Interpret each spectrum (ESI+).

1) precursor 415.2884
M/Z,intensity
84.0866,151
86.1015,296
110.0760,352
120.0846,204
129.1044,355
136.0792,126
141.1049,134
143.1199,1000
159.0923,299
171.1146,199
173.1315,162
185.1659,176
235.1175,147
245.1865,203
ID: Composition C20H39N4O5+; not identified further. A better scan would help confirm this. Much of the strong signal is not assigned to this ion. Observed at 3.7 min.

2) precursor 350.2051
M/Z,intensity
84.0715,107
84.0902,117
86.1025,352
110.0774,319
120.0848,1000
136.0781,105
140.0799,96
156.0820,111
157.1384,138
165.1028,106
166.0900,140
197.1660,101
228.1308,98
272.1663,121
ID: Ion formula probably C18H28N3O4+. Much of the strong signal is not assigned to this ion. Observed at 3.7 min.

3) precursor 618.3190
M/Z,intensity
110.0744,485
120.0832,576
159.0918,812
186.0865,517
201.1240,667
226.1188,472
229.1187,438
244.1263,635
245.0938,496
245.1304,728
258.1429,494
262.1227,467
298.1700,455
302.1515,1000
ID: By mass alone: 159.0918 C10H11N2+. Possible markers: 159.0918 (tryptophan immonium). Observed at 3.8 min.

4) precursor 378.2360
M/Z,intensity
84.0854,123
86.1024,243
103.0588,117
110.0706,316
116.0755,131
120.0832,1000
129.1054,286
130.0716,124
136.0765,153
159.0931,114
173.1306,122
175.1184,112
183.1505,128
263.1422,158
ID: Composition C20H32N3O4+; not identified further. A better scan would help confirm this. Much of the strong signal is not assigned to this ion. Observed at 3.7 min.

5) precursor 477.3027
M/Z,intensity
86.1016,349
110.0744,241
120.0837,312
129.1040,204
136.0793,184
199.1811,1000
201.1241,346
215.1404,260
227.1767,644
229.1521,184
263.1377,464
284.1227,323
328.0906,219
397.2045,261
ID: Ion formula probably C23H42N4NaO5+. This ion alone may not settle the call. Observed at 3.9 min.
Assigned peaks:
- 199.1811 C11H23N2O+
- 215.1404 C13H20NaO+
- 229.1521 C9H22N2NaO3+
- 263.1377 C12H20N2NaO3+
- 284.1227 C10H19N3NaO5+

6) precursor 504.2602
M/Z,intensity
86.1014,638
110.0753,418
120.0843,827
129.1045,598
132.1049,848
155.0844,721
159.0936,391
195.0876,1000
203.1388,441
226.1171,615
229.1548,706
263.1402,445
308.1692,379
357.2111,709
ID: No annotation. Observed at 3.8 min.

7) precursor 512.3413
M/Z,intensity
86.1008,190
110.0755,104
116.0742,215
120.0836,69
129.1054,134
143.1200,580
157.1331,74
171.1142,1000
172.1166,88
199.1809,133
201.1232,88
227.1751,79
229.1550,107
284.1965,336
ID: Ion formula probably C25H46N5O6+. This spectrum alone may not be enough to confirm it. Observed at 3.8 min.

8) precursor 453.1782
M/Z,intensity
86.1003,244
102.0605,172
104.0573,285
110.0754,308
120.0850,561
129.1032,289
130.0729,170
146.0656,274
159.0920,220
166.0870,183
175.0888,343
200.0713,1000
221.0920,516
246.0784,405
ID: Likely formula C20H28N4O6S ([M+H]+, ion C20H29N4O6S+). Observed at 3.9 min.
Chance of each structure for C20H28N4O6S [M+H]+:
- 0.23 CSCCC(NC(C)=O)C(=O)NC(CC(N)=O)C(=O)NC(Cc1ccccc1)C(=O)O (in silico)
- 0.77 something else
Assigned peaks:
- 120.0850 C5H14NS+
- 129.1032 C6H13N2O+
- 159.0920 C10H11N2+
- 166.0870 C9H12NO2+
- 200.0713 C12H10NO2+
- 221.0920 C11H13N2O3+

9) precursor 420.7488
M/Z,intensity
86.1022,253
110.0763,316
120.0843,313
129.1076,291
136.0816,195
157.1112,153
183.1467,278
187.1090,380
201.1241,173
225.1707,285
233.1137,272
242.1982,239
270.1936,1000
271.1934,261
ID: Unassigned. Observed at 3.7 min.

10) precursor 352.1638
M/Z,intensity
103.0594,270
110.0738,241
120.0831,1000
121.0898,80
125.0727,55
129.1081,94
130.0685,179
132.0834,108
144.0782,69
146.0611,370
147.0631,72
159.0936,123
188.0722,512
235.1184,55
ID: Composition C20H22N3O3+; not identified further. A better scan would help confirm this. Much of the strong signal is not assigned to this ion. Observed at 3.7 min.

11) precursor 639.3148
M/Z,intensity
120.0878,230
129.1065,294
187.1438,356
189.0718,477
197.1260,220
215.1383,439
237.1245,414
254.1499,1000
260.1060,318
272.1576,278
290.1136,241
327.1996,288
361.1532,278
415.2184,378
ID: Likely formula C29H46N6O8S ([M+H]+, ion C29H47N6O8S+). A better scan would help confirm this. Observed at 3.8 min.
Assigned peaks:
- 187.1438 C9H19N2O2+
- 215.1383 C10H19N2O3+
- 237.1245 C12H17N2O3+
- 254.1499 C12H20N3O3+
- 272.1576 C7H22N5O6+
- 361.1532 C14H25N4O5S+

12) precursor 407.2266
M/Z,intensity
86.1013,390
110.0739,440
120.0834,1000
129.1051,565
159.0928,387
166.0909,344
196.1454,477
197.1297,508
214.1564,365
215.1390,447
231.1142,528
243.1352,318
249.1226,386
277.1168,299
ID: Likely formula C20H30N4O5 ([M+H]+, ion C20H31N4O5+). Observed at 3.6 min.

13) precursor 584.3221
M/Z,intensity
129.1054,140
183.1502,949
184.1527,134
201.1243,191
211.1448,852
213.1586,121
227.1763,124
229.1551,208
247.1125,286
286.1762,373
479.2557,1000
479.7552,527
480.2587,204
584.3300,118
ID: No annotation. Observed at 3.7 min.

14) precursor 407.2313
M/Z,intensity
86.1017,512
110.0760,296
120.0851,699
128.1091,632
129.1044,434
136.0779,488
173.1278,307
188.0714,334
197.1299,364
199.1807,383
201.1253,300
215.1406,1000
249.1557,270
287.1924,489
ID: Not annotated. Observed at 3.6 min.

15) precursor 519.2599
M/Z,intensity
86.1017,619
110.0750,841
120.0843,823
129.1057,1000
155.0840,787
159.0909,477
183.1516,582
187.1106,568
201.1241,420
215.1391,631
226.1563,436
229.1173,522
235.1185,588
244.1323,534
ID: By mass alone: 159.0909 C10H11N2+. Possible markers: 159.0909 (tryptophan immonium). Observed at 3.6 min.

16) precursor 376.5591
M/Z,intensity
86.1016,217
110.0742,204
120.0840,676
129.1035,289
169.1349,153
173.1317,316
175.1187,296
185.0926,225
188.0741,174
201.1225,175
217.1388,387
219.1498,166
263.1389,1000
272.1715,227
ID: By mass alone: 173.1317 C13H17+. Observed at 3.6 min.

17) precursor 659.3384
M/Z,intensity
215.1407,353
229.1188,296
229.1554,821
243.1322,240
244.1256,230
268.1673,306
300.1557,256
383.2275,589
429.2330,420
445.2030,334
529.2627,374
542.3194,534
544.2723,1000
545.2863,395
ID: Likely formula C32H46N6O9 ([M+H]+, ion C32H47N6O9+). A better scan would help confirm this. Observed at 3.7 min.
Chance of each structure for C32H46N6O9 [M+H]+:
- 0.16 CC(NC(=O)C1CCCN1C(=O)C(Cc1ccccc1)NC(=O)C(N)CCC(=O)O)C(=O)NC(C(=O)N1CCCC1C(=O)O)C(C)C (in silico)
- 0.84 something else
Assigned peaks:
- 215.1407 C13H17N3+•
- 229.1554 C11H21N2O3+
- 243.1322 C9H17N5O3+•
- 244.1256 C5H18N5O6+
- 300.1557 C13H22N3O5+
- 429.2330 C19H33N4O7+
- 445.2030 C17H29N6O8+
- 529.2627 C22H37N6O9+

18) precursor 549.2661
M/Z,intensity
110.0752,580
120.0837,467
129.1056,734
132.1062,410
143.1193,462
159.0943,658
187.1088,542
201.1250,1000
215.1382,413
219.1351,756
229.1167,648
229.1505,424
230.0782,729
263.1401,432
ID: Ion formula probably C29H41O10+. A better scan would help confirm this. Much of the strong signal is not assigned to this ion. Observed at 3.6 min.

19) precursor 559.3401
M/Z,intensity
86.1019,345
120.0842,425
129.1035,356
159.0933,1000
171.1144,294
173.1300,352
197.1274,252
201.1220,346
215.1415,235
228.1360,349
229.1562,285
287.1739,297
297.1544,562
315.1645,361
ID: Likely formula C25H46N6O8 ([M+H]+, ion C25H47N6O8+). A better scan would help confirm this. Observed at 3.7 min.
Assigned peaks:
- 197.1274 C8H15N5O+•
- 215.1415 C13H17N3+•

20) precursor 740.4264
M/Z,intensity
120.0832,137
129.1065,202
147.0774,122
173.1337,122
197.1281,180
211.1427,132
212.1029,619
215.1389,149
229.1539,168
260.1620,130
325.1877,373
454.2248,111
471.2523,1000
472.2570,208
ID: Likely formula C33H57N9O10 ([M+H]+, ion C33H58N9O10+). Observed at 3.6 min.
Assigned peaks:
- 147.0774 C5H11N2O3+
- 197.1281 C10H17N2O2+
- 212.1029 C9H14N3O3+
- 215.1389 C10H19N2O3+
- 229.1539 C11H21N2O3+
- 454.2248 C15H32N7O9+

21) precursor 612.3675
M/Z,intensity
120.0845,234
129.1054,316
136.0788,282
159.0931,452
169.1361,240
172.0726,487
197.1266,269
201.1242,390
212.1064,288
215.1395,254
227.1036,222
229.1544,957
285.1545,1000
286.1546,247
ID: Likely formula C28H49N7O8 ([M+H]+, ion C28H50N7O8+). Observed at 3.9 min.
Assigned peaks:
- 172.0726 C6H10N3O3+
- 197.1266 C8H15N5O+•
- 201.1242 C9H17N2O3+
- 212.1064 C14H14NO+
- 215.1395 C10H19N2O3+
- 229.1544 C11H21N2O3+
- 286.1546 C16H20N3O2+

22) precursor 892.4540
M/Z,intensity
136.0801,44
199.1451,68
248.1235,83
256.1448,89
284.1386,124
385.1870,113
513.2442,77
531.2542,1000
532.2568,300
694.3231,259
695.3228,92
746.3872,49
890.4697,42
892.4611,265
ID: [M+H]+ of C44H61N9O11; probably CC(C)C(N)C(=O)NC(C(=O)NC(Cc1ccc(O)cc1)C(=O)N1CCCC1C(=O)NC(Cc1c[nH]c2ccccc12)C(=O)NC(C(=O)NC(CCC(N)=O)C(=O)O)C(C)O)C(C)C or a near isomer. Observed at 3.8 min.
Chance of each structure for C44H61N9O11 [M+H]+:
- 0.76 CC(C)C(N)C(=O)NC(C(=O)NC(Cc1ccc(O)cc1)C(=O)N1CCCC1C(=O)NC(Cc1c[nH]c2ccccc12)C(=O)NC(C(=O)NC(CCC(N)=O)C(=O)O)C(C)O)C(C)C
- 0.24 something else
Assigned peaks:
- 199.1451 C10H19N2O2+
- 248.1235 C9H18N3O5+
- 256.1448 C15H18N3O+
- 284.1386 C16H18N3O2+
- 892.4611 C44H62N9O11+ (precursor)

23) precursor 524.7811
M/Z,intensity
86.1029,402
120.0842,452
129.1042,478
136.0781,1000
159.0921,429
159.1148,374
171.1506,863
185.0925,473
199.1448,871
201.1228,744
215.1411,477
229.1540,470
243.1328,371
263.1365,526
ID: By mass alone: 159.0921 C10H11N2+. Possible markers: 159.0921 (tryptophan immonium). Observed at 3.7 min.

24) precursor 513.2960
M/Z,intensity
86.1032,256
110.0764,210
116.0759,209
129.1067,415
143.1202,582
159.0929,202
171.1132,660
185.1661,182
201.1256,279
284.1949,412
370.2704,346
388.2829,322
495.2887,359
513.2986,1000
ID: Losses from the precursor: H2O to 495.2887. By mass alone: 171.1132 C8H15N2O2+. Observed at 3.8 min.

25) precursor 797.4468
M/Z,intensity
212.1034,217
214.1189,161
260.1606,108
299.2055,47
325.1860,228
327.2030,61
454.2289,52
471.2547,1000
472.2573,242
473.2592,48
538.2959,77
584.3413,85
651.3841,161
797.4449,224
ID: Likely formula C35H60N10O11 ([M+H]+, ion C35H61N10O11+). Observed at 3.6 min.
Assigned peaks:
- 212.1034 C9H14N3O3+
- 214.1189 C9H16N3O3+
- 797.4449 C35H61N10O11+ (precursor)

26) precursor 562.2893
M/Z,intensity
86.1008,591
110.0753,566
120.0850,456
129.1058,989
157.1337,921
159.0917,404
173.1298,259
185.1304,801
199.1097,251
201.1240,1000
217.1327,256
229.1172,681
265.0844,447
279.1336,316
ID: By mass alone: 159.0917 C10H11N2+, 157.1337 C8H17N2O+. Possible markers: 159.0917 (tryptophan immonium). Observed at 3.8 min.

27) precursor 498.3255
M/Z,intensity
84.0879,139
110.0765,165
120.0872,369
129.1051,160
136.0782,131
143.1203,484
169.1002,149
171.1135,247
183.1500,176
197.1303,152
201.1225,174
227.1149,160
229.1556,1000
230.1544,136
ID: Ion formula probably C24H44N5O6+. Observed at 3.8 min.
Assigned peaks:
- 171.1135 C8H15N2O2+
- 183.1500 C10H19N2O+
- 227.1149 C9H15N4O3+
- 229.1556 C11H21N2O3+
- 230.1544 C15H20NO+

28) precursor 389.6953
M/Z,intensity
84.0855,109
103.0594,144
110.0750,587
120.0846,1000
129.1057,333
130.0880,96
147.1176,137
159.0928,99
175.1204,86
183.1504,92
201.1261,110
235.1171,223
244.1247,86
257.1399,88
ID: By mass alone: 147.1176 C11H15+. Observed at 3.6 min.

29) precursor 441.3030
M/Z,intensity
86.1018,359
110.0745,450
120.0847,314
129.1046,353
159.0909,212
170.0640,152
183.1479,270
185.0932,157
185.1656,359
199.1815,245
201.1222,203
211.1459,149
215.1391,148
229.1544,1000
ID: Likely formula C22H40N4O5 ([M+H]+, ion C22H41N4O5+). Observed at 3.6 min.

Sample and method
Organism or sample type: Mus musculus
Instrument: maXis 4G
Preparation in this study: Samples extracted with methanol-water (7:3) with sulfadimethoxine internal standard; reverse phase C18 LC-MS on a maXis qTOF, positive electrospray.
Material: duodenum
Extract: methanol-water (7:3)
Treatment: taurocholic acid gavage
Project: Bile acids gavage experiment
MassIVE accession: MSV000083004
